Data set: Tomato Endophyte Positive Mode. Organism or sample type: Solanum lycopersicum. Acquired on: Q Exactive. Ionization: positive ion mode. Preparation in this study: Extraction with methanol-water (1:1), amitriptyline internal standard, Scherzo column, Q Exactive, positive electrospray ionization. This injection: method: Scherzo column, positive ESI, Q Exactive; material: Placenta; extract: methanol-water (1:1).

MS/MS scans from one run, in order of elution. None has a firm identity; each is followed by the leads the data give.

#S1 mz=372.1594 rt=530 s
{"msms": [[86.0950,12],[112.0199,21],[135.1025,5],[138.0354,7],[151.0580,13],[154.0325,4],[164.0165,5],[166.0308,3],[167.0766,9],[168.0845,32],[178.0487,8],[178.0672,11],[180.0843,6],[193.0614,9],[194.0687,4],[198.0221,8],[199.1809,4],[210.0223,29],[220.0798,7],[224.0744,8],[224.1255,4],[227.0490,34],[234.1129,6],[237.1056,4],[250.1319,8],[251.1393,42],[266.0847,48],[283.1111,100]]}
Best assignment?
By mass alone: 135.1025 C6H15O3+. Ranked ion formulas (unconfirmed): C16H26N3O5S+ (83% of fragment height).

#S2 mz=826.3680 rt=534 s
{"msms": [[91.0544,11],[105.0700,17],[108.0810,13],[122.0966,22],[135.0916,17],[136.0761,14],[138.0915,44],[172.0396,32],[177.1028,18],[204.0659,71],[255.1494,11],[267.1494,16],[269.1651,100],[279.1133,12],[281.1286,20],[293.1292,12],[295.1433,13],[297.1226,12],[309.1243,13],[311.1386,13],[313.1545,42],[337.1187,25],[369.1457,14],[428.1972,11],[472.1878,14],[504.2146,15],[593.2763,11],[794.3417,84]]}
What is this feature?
Precursor loses CH4O to 794.3417. By mass alone: 138.0915 C8H12NO+, 136.0761 C8H10NO+, 135.0916 C8H11N2+, 122.0966 C8H12N+, 108.0810 C7H10N+, 105.0700 C8H9+, 91.0544 C7H7+.

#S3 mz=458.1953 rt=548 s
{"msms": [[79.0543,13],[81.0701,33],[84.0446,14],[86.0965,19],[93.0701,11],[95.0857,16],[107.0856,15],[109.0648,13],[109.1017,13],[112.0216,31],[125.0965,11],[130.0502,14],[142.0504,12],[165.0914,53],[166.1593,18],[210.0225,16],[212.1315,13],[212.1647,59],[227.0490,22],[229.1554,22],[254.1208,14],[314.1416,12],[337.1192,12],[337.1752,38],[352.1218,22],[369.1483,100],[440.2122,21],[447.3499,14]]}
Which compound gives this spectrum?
By mass alone: 166.1593 C11H20N+, 142.0504 C6H8NO3+, 130.0502 C5H8NO3+, 125.0965 C8H13O+, 109.1017 C8H13+, 109.0648 C7H9O+, 107.0856 C8H11+, 95.0857 C7H11+, 93.0701 C7H9+, 86.0965 C5H12N+, 84.0446 C4H6NO+, 81.0701 C6H9+, 79.0543 C6H7+. Often a marker: 86.0965 (leucine or isoleucine immonium); isomers are possible. Ranked ion formulas (unconfirmed): C20H32N3O7S+ (92% of fragment height).

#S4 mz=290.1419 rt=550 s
{"msms": [[76.0219,20,"C2H6NS+"],[79.0545,28,"C6H7+"],[81.0701,30,"C6H9+"],[86.0061,32,"C3H4NS+"],[91.0544,28,"C7H7+"],[93.0700,45,"C7H9+"],[94.0734,29],[95.0856,22,"C7H11+"],[97.0108,26,"C5H5S+"],[105.0701,18,"C8H9+"],[107.0857,27,"C8H11+"],[109.0649,20,"C7H9O+"],[109.1014,21,"C8H13+"],[110.1045,24],[132.0116,38,"C4H6NO2S+"],[135.0806,44,"C9H11O+"],[136.0841,32],[152.0613,26,"C12H8+•"],[154.1228,20,"C9H16NO+"],[155.1263,36],[170.0719,20],[187.1527,26,"C11H23S+"],[213.1140,62],[231.1237,20],[245.1398,40],[259.1189,32],[273.1853,25],[274.1189,100]]}
What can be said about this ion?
Ion C13H24NO4S+, likely [M+H]+ of C13H23NO4S; structure open. Class: Carboxylic acids and derivatives. A better scan would help confirm this.
Ranked candidates for C13H23NO4S [M+H]+: COC(=O)CCCCCCCC1NC(C(=O)O)CS1 (in silico) (0.17) | something else (0.83)

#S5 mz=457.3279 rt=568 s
{"msms": [[79.0545,2],[80.0498,1],[81.0702,4],[86.0966,8,"C5H12N+"],[93.0700,2],[95.0857,2],[105.0701,1],[107.0855,2],[109.1013,2],[119.0858,1],[121.1012,2],[133.1011,1],[139.1120,1],[149.0966,1],[150.1279,2],[165.0912,1],[166.1231,1],[178.1228,2],[184.1336,1],[192.1385,1],[196.1334,3],[210.1492,2],[234.1857,2],[252.1960,33,"C15H26NO2+"],[266.2118,1],[284.2220,100,"C16H30NO3+"],[457.3281,18,"C24H45N2O6+ precursor"]]}
What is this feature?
Best ion formula, uncertain: C24H45N2O6+.

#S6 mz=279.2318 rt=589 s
{"msms": [[79.0545,15,"C6H7+"],[81.0702,100,"C6H9+"],[83.0857,8,"C6H11+"],[86.0967,7],[91.0544,8,"C7H7+"],[93.0700,18,"C7H9+"],[95.0492,7,"C6H7O+"],[95.0857,86,"C7H11+"],[105.0699,8,"C8H9+"],[107.0856,15,"C8H11+"],[109.1014,41,"C8H13+"],[117.0700,6,"C9H9+"],[119.0859,8,"C9H11+"],[120.0808,10],[121.1015,13,"C9H13+"],[123.0806,8,"C8H11O+"],[123.1169,22,"C9H15+"],[131.0855,9,"C10H11+"],[133.1011,7,"C10H13+"],[135.1171,10,"C10H15+"],[137.1327,13,"C10H17+"],[149.0238,11],[149.1328,6,"C11H17+"],[159.1168,10],[173.1328,10],[219.0574,26],[261.2209,6,"C18H29O+ (loss of H2O)"],[279.2332,27,"C18H31O2+ precursor"]]}
Annotation?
Probably FA 18:3, C18H30O2, as [M+H]+.

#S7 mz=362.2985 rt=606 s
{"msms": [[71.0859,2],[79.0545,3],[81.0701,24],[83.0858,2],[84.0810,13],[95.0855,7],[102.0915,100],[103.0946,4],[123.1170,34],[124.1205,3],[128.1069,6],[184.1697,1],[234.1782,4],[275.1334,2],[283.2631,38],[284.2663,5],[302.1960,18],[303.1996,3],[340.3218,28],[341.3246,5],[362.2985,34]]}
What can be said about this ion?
By mass alone: 123.1170 C9H15+, 102.0915 C5H12NO+, 95.0855 C7H11+, 84.0810 C5H10N+, 81.0701 C6H9+.

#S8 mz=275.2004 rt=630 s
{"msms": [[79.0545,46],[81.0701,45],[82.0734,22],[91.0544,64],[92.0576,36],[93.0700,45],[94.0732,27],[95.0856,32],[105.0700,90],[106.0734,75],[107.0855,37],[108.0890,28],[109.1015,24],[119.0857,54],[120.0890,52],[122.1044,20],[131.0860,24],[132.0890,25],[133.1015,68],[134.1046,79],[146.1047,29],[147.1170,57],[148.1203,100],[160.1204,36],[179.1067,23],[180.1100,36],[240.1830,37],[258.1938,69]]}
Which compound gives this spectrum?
The ion is C18H27O2+. Some main peaks are unassigned, so the spectrum may be mixed.
